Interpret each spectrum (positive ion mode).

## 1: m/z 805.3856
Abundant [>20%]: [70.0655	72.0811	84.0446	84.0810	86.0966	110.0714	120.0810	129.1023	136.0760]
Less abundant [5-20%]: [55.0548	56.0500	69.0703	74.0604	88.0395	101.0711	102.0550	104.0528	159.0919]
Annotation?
Low-mass fragments fit 159.0919 C10H11N2+, 136.0760 C8H10NO+, 120.0810 C8H10N+, 102.0550 C4H8NO2+, 101.0711 C4H9N2O+, 88.0395 C3H6NO2+, 86.0966 C5H12N+, 84.0810 C5H10N+, 84.0446 C4H6NO+, 74.0604 C3H8NO+, 72.0811 C4H10N+, 70.0655 C4H8N+, 69.0703 C5H9+, 56.0500 C3H6N+, 55.0548 C4H7+. Often a marker: 136.0760 (tyrosine immonium), 120.0810 (phenylalanine immonium), 86.0966 (leucine or isoleucine immonium); isomers are possible. tR 291 s.

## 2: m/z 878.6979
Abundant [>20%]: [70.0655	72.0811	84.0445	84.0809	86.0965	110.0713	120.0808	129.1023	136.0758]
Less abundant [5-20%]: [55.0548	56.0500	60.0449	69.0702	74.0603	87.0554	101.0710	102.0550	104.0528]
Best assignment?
Low-mass fragments fit 120.0808 C8H10N+, 110.0713 C5H8N3+, 102.0550 C4H8NO2+, 101.0710 C4H9N2O+, 87.0554 C3H7N2O+, 86.0965 C5H12N+, 84.0809 C5H10N+, 84.0445 C4H6NO+, 74.0603 C3H8NO+, 72.0811 C4H10N+, 70.0655 C4H8N+, 69.0702 C5H9+, 60.0449 C2H6NO+, 56.0500 C3H6N+, 55.0548 C4H7+. Often a marker: 120.0808 (phenylalanine immonium), 110.0713 (histidine immonium), 86.0965 (leucine or isoleucine immonium); isomers are possible. tR 296 s.

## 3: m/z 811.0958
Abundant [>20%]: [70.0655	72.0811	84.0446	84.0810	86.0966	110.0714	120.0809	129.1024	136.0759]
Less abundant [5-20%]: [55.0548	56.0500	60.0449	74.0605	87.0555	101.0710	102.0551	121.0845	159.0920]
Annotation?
Low-mass fragments fit 159.0920 C10H11N2+, 136.0759 C8H10NO+, 120.0809 C8H10N+, 110.0714 C5H8N3+, 102.0551 C4H8NO2+, 101.0710 C4H9N2O+, 87.0555 C3H7N2O+, 86.0966 C5H12N+, 84.0810 C5H10N+, 84.0446 C4H6NO+, 74.0605 C3H8NO+, 72.0811 C4H10N+, 70.0655 C4H8N+, 60.0449 C2H6NO+, 56.0500 C3H6N+, 55.0548 C4H7+. Often a marker: 136.0759 (tyrosine immonium), 120.0809 (phenylalanine immonium), 110.0714 (histidine immonium); isomers are possible. tR 304 s.

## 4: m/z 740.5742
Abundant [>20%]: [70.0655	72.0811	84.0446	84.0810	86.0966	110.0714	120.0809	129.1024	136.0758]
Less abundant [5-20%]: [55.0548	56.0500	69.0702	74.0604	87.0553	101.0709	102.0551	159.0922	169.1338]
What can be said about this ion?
Low-mass fragments fit 169.1338 C9H17N2O+, 159.0922 C10H11N2+, 120.0809 C8H10N+, 110.0714 C5H8N3+, 102.0551 C4H8NO2+, 101.0709 C4H9N2O+, 87.0553 C3H7N2O+, 86.0966 C5H12N+, 84.0810 C5H10N+, 84.0446 C4H6NO+, 74.0604 C3H8NO+, 72.0811 C4H10N+, 70.0655 C4H8N+, 69.0702 C5H9+, 56.0500 C3H6N+, 55.0548 C4H7+. Often a marker: 159.0922 (tryptophan immonium), 120.0809 (phenylalanine immonium), 110.0714 (histidine immonium); isomers are possible. tR 310 s.

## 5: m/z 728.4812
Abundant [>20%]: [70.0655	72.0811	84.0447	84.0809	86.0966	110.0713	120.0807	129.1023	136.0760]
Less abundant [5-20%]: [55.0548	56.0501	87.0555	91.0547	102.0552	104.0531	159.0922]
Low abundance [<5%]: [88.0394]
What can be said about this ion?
Low-mass fragments fit 159.0922 C10H11N2+, 136.0760 C8H10NO+, 120.0807 C8H10N+, 110.0713 C5H8N3+, 102.0552 C4H8NO2+, 91.0547 C7H7+, 87.0555 C3H7N2O+, 86.0966 C5H12N+, 84.0809 C5H10N+, 84.0447 C4H6NO+, 72.0811 C4H10N+, 70.0655 C4H8N+, 56.0501 C3H6N+, 55.0548 C4H7+. Often a marker: 136.0760 (tyrosine immonium), 120.0807 (phenylalanine immonium), 110.0713 (histidine immonium); isomers are possible. tR 311 s.

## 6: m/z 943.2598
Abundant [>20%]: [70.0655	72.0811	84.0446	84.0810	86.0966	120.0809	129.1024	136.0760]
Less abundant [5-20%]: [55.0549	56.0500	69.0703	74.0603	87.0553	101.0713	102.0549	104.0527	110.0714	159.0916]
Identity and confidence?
Low-mass fragments fit 159.0916 C10H11N2+, 136.0760 C8H10NO+, 120.0809 C8H10N+, 110.0714 C5H8N3+, 102.0549 C4H8NO2+, 101.0713 C4H9N2O+, 87.0553 C3H7N2O+, 86.0966 C5H12N+, 84.0810 C5H10N+, 84.0446 C4H6NO+, 74.0603 C3H8NO+, 72.0811 C4H10N+, 70.0655 C4H8N+, 69.0703 C5H9+, 56.0500 C3H6N+, 55.0549 C4H7+. Often a marker: 136.0760 (tyrosine immonium), 120.0809 (phenylalanine immonium), 110.0714 (histidine immonium); isomers are possible. tR 315 s.

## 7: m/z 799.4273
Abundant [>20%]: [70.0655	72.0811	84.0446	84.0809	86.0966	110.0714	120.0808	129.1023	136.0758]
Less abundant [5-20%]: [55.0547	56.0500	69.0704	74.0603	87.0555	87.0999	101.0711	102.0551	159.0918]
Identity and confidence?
Low-mass fragments fit 159.0918 C10H11N2+, 120.0808 C8H10N+, 110.0714 C5H8N3+, 102.0551 C4H8NO2+, 101.0711 C4H9N2O+, 87.0555 C3H7N2O+, 86.0966 C5H12N+, 84.0809 C5H10N+, 84.0446 C4H6NO+, 74.0603 C3H8NO+, 72.0811 C4H10N+, 70.0655 C4H8N+, 69.0704 C5H9+, 56.0500 C3H6N+, 55.0547 C4H7+. Often a marker: 159.0918 (tryptophan immonium), 120.0808 (phenylalanine immonium), 110.0714 (histidine immonium); isomers are possible. tR 317 s.

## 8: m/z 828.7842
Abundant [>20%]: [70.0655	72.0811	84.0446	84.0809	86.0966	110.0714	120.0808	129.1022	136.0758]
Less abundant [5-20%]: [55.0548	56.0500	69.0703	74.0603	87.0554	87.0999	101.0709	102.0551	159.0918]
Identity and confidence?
Low-mass fragments fit 159.0918 C10H11N2+, 120.0808 C8H10N+, 110.0714 C5H8N3+, 102.0551 C4H8NO2+, 101.0709 C4H9N2O+, 87.0554 C3H7N2O+, 86.0966 C5H12N+, 84.0809 C5H10N+, 84.0446 C4H6NO+, 74.0603 C3H8NO+, 72.0811 C4H10N+, 70.0655 C4H8N+, 69.0703 C5H9+, 56.0500 C3H6N+, 55.0548 C4H7+. Often a marker: 159.0918 (tryptophan immonium), 120.0808 (phenylalanine immonium), 110.0714 (histidine immonium); isomers are possible. tR 318 s.
